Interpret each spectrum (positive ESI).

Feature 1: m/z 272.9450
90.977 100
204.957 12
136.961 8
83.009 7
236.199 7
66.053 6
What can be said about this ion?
Likely inorganic or metal-containing ion. RT 0.3 min.

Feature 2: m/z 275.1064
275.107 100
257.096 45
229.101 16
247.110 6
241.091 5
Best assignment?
Likely formula C19H14O2 ([M+H]+, ion C19H15O2+). RT 2.5 min.
Annotated peaks: 229.101 C18H13+ (loss of CH2O2); 257.096 C19H13O+ (loss of H2O); 275.107 C19H15O2+ (precursor)

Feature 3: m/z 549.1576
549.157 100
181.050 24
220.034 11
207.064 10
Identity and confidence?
Best ion formula, uncertain: C24H30NaO13+. RT 3.4 min.
Annotated peaks: 181.050 C9H9O4+; 207.064 C9H12NaO4+; 220.034 C9H9NaO5+•; 549.157 C24H30NaO13+ (precursor)
Possible structures for C24H30O13 [M+Na]+ (probability): 0.37 COc1cc(C(=O)OCC2OC(Oc3cc(OC)c(OC)c(OC)c3)C(O)C(O)C2O)cc(OC)c1O; 0.63 other

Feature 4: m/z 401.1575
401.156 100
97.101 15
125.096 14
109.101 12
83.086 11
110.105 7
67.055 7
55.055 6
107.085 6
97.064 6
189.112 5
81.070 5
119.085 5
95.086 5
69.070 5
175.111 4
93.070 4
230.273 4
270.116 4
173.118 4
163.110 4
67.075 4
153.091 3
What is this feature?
Low-mass fragments fit 153.091 C9H13O2+, 125.096 C8H13O+, 119.085 C9H11+, 109.101 C8H13+, 107.085 C8H11+, 97.101 C7H13+, 97.064 C6H9O+, 95.086 C7H11+, 93.070 C7H9+, 83.086 C6H11+, 81.070 C6H9+, 69.070 C5H9+, 67.055 C5H7+, 55.055 C4H7+. RT 5.0 min.

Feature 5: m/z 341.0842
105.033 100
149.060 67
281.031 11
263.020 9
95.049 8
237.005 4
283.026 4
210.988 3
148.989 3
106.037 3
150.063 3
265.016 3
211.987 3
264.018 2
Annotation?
Best ion formula, uncertain: C19H17O4S+. RT 5.9 min.
Annotated peaks: 95.049 C6H7O+; 105.033 C7H5O+; 149.060 C9H9O2+ (loss of C10H8O2S)
Possible structures for C19H16O4S [M+H]+ (probability): 0.10 2-naphthalen-2-ylsulfonyl-2-phenyl-1,3-dioxolane, O=S(=O)(c1ccc2ccccc2c1)C1(c2ccccc2)OCCO1; 0.10 3-(benzenesulfonyl)-3-(furan-2-yl)-1-phenylpropan-1-one, O=C(CC(c1ccco1)S(=O)(=O)c1ccccc1)c1ccccc1; 0.80 other

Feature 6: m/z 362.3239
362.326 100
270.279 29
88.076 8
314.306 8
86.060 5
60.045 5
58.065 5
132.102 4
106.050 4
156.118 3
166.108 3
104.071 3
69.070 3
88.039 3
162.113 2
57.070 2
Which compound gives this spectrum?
Low-mass fragments fit 162.113 C7H16NO3+, 132.102 C6H14NO2+, 106.050 C3H8NO3+, 104.071 C4H10NO2+, 88.076 C4H10NO+, 88.039 C3H6NO2+, 86.060 C4H8NO+, 69.070 C5H9+, 60.045 C2H6NO+, 58.065 C3H8N+, 57.070 C4H9+. RT 5.9 min.

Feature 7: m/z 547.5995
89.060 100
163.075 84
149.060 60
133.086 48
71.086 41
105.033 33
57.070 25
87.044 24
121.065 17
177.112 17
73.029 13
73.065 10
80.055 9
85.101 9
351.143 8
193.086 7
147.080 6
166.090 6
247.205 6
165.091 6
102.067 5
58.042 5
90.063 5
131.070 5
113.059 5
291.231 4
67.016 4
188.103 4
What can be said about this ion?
Low-mass fragments fit 165.091 C10H13O2+, 133.086 C6H13O3+, 121.065 C8H9O+, 89.060 C4H9O2+, 87.044 C4H7O2+, 85.101 C6H13+, 73.065 C4H9O+, 73.029 C3H5O2+, 71.086 C5H11+, 57.070 C4H9+. RT 6.5 min.

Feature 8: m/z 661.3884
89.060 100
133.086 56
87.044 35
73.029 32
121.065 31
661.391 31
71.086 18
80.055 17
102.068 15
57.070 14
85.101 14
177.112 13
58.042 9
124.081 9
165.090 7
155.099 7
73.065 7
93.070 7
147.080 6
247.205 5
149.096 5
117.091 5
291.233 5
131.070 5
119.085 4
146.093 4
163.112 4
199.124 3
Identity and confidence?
Low-mass fragments fit 149.096 C10H13O+, 133.086 C6H13O3+, 121.065 C8H9O+, 93.070 C7H9+, 89.060 C4H9O2+, 87.044 C4H7O2+, 85.101 C6H13+, 73.065 C4H9O+, 73.029 C3H5O2+, 71.086 C5H11+, 57.070 C4H9+. RT 6.7 min.

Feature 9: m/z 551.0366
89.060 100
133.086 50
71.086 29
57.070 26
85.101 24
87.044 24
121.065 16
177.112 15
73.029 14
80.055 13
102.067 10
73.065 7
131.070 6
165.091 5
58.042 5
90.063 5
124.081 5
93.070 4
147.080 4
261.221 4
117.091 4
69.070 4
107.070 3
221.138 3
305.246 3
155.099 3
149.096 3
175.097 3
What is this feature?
Tentative formulas, best first: C19H20ClN2O13S+ (87% of fragment height). Low-mass fragments fit 165.091 C10H13O2+, 133.086 C6H13O3+, 131.070 C6H11O3+, 121.065 C8H9O+, 89.060 C4H9O2+, 87.044 C4H7O2+, 85.101 C6H13+, 73.065 C4H9O+, 73.029 C3H5O2+, 71.086 C5H11+, 57.070 C4H9+. RT 6.8 min.

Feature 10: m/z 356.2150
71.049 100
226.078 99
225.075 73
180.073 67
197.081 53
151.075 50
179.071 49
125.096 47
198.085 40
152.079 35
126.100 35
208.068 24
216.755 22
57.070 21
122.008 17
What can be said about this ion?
Best ion formula, uncertain: C19H31O6+. What was isolated is the M+1 isotope of that ion. RT 7.7 min.

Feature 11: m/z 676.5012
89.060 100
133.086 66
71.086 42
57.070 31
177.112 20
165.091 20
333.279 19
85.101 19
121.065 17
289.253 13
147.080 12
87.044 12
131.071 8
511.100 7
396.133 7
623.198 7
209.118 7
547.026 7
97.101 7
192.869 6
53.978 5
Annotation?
[M+NH4]+ of C36H66O10; a weak lead is CCCCCCCCCCCCc1ccc(OCCOCCOCCOCCOCCOCCOCCOCCOCCO)cc1 or something close to it. Likely class: Phenol ethers. RT 7.7 min.
Annotated peaks: 57.070 C4H9+; 71.086 C5H11+; 85.101 C6H13+; 87.044 C4H7O2+; 97.101 C7H13+; 121.065 C8H9O+; 131.071 C6H11O3+; 147.080 C10H11O+; 165.091 C10H13O2+; 289.253 C20H33O+; 333.279 C22H37O2+
Possible structures for C36H66O10 [M+NH4]+ (probability): 0.31 CCCCCCCCCCCCc1ccc(OCCOCCOCCOCCOCCOCCOCCOCCOCCO)cc1; 0.69 other

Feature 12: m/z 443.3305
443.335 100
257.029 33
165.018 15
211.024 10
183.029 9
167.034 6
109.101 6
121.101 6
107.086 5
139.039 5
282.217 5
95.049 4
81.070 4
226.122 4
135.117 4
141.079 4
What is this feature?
Low-mass fragments fit 139.039 C7H7O3+, 135.117 C10H15+, 121.101 C9H13+, 109.101 C8H13+, 107.086 C8H11+, 95.049 C6H7O+, 81.070 C6H9+. RT 8.6 min.

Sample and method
Source given for the study: environmental samples
Acquired on: Q Exactive
Study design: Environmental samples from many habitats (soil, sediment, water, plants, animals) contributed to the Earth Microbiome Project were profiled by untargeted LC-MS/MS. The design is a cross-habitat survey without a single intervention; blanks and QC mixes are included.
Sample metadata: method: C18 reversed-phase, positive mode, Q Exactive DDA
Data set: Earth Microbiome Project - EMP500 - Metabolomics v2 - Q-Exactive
Tags: Earth Microbiome Project, Sequencing, Soil, Sediment, Animal, Water
Accession: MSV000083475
